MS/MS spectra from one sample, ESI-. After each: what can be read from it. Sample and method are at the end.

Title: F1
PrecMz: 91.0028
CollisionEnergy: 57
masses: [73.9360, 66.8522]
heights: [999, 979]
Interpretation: Reads as inorganic or metal-containing ion. This scan alone may not settle the call. RT = 114 s

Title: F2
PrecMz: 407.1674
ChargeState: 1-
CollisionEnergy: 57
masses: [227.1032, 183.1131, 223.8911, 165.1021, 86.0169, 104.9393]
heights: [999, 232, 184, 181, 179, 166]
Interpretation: Mass differences fit C6H12O6 to 227.1032. Tentative formulas, best first: C16H27N2O10- 0.19. RT = 115 s

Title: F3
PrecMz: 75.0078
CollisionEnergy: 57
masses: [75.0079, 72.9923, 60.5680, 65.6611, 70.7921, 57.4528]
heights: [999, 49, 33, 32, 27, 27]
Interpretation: Composition C2H3O3-; not identified further. This scan alone may not settle the call. RT = 116 s

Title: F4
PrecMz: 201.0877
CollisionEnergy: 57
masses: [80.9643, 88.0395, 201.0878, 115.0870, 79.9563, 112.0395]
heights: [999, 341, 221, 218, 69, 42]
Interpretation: Composition C8H13N2O4-; not identified further. Some main peaks are unassigned, so the spectrum may be mixed. The spectrum may be mixed. RT = 117 s

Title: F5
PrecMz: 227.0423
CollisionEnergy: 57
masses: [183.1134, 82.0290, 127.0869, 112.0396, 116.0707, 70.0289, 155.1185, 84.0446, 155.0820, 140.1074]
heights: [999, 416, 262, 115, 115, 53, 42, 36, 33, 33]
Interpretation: Composition C7H7N4O5-; not identified further. This ion alone may not settle the call. The spectrum may be mixed. RT = 115 s

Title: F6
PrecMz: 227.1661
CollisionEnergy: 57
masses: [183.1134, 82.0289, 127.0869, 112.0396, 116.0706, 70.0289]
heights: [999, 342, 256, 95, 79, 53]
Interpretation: No confident match or formula. The spectrum may be mixed. RT = 115 s

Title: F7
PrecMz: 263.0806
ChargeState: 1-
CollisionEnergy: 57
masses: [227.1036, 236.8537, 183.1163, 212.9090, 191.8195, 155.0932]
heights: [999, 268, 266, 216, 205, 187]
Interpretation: Likely Pyroglutamylvaline, CC(C)C(NC(=O)C1CCC(=O)N1)C(=O)O or a close isomer (C10H16N2O4, [M+Cl]-). Likely class: Carboxylic acids and derivatives. This ion alone may not settle the call. RT = 117 s.
Annotated peaks: 227.1036: C10H15N2O4-

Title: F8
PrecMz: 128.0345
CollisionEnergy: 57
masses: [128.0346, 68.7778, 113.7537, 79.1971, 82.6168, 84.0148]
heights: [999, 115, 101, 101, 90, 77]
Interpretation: Composition C5H6NO3-; not identified further. This scan alone may not settle the call. RT = 117 s

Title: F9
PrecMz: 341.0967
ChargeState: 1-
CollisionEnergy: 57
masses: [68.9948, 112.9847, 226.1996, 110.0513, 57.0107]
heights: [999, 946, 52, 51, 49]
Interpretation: Tentatively Pyroglutamylvaline, CC(C)C(NC(=O)C1CCC(=O)N1)C(=O)O or a related isomer (C10H16N2O4, [M+CF3COO]-). Likely class: Carboxylic acids and derivatives. This ion alone may not settle the call. RT = 116 s.
Annotated peaks: 112.9847: C2F3O2- | 68.9948: CF3-

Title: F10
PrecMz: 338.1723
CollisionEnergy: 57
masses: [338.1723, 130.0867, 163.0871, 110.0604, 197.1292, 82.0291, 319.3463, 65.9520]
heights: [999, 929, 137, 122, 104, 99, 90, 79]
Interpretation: C16H24N3O5-; most likely C16H25N3O5 as [M-H]-. No structure assigned. RT = 114 s.
Annotated peaks: 338.1723: C16H24N3O5- precursor | 197.1292: C10H17N2O2- | 163.0871: C9H11N2O- | 130.0867: C6H12NO2- | 110.0604: C6H8NO- | 82.0291: C4H4NO-
Candidates for C16H25N3O5 [M-H]-, with the chance of each: CCC(C)C(NC(=O)C1CCCN1C(=O)C1CCC(=O)N1)C(=O)O (in silico), p=0.08 | CC(C)CC(NC(=O)C1CCCN1C(=O)C1CCC(=O)N1)C(=O)O (in silico), p=0.04 | none of these, p=0.88

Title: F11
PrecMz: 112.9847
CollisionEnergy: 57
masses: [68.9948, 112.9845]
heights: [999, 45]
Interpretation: [M-H]- of C2HF3O2, probably Trifluoroacetic acid, O=C(O)C(F)(F)F. Likely class: Carboxylic acids and derivatives. This scan alone may not settle the call. RT = 116 s.
Annotated peaks: 112.9845: C2F3O2- precursor | 68.9948: CF3-
Candidates for C2HF3O2 [M-H]-, with the chance of each: Trifluoroacetic acid, O=C(O)C(F)(F)F, p=0.77 | none of these, p=0.23

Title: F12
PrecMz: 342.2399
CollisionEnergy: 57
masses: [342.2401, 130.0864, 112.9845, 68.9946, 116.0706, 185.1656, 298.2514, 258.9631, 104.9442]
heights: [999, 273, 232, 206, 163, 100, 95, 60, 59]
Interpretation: C17H32N3O4-; most likely C17H33N3O4 as [M-H]-. No structure assigned. RT = 118 s

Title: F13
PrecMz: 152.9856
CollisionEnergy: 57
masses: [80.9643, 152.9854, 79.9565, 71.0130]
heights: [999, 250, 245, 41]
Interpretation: [M-H]- of C3H6O5S; best candidate, uncertain: 3-Sulfopropanoic acid, O=C(O)CCS(=O)(=O)O. Likely class: Organic sulfonic acids and derivatives. RT = 116 s.
Annotated peaks: 152.9854: C3H5O5S- precursor | 80.9643: HO3S- | 71.0130: C3H3O2-
Candidates for C3H6O5S [M-H]-, with the chance of each: 3-Sulfopropanoic acid, O=C(O)CCS(=O)(=O)O, p=0.58 | 3-hydroxy-2-oxopropane-1-sulfonic acid, O=C(CO)CS(=O)(=O)O, p=0.05 | none of these, p=0.37

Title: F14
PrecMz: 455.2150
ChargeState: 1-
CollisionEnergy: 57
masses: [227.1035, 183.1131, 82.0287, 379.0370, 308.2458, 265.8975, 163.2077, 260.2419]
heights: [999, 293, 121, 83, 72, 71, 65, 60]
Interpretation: Tentative composition C20H31N4O8-. RT = 116 s.
Annotated peaks: 227.1035: C10H15N2O4- | 183.1131: C9H15N2O2- | 82.0287: C4H4NO-

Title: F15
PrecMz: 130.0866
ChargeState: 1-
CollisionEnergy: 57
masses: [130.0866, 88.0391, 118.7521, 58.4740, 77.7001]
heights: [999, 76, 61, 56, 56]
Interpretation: Composition C6H12NO2-; not identified further. This scan alone may not settle the call. RT = 116 s

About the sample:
Acquired on: Thermo Q Exactive HF hybrid Orbitrap
Preparation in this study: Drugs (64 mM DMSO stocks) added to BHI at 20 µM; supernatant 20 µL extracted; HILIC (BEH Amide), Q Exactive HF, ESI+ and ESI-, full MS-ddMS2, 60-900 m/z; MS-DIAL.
Dose: 20 µM
Material: bacterial growth medium
Run type: medium control
Medium: Brain Heart Infusion
This injection: factor: Amoxapine
Study: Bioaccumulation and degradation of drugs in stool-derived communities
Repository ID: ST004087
